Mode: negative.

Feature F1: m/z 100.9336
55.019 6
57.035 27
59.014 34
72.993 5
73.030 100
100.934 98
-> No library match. No confident formula. The spectrum may be mixed. Observed at 8.0 min. Collision energy 30.

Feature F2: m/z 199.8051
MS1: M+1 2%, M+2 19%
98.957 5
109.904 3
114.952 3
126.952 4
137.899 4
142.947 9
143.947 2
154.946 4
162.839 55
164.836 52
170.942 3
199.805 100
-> Likely inorganic or metal-containing ion. Observed at 8.0 min. Collision energy 30.

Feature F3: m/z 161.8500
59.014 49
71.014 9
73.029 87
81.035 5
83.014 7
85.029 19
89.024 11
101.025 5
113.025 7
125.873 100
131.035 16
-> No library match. No confident formula. Mass differences fit HCl to 125.873. Observed at 8.0 min. Collision energy 30.

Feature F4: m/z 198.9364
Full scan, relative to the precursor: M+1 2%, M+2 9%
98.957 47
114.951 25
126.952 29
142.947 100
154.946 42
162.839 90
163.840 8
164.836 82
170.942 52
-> Likely inorganic or metal-containing ion. Observed at 8.0 min. Collision energy 30.

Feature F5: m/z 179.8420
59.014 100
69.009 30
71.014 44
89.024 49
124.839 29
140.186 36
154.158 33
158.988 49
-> Likely inorganic or metal-containing ion. A better scan would help confirm this. The spectrum may be mixed. Observed at 8.0 min. Collision energy 30.

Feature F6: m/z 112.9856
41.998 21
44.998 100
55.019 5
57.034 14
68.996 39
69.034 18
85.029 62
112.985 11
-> Composition C2F3O2-; not identified further. Much of the strong signal is not assigned to this ion. The spectrum may be mixed. Observed at 8.0 min. Collision energy 30.

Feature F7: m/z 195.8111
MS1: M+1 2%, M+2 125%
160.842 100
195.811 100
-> Likely inorganic or metal-containing ion. Observed at 8.0 min. Collision energy 30.

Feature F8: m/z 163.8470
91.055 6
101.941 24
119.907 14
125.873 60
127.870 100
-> Likely inorganic or metal-containing ion. Observed at 8.0 min. Collision energy 30.

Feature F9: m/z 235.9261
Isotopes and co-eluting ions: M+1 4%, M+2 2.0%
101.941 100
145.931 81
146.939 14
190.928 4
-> Likely inorganic or metal-containing ion. Observed at 8.0 min. Collision energy 30.

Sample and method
Source: Lacticaseibacillus casei
Acquired on: Thermo Orbitrap Exploris 120
Run details: method: negative ion mode, reversed phase; medium: MRS; time: 2 hours; treatment: hydrogen peroxide oxidative stress; material: bacterial cells; genotype: evolved strain; dose: 1.5 mM
Title: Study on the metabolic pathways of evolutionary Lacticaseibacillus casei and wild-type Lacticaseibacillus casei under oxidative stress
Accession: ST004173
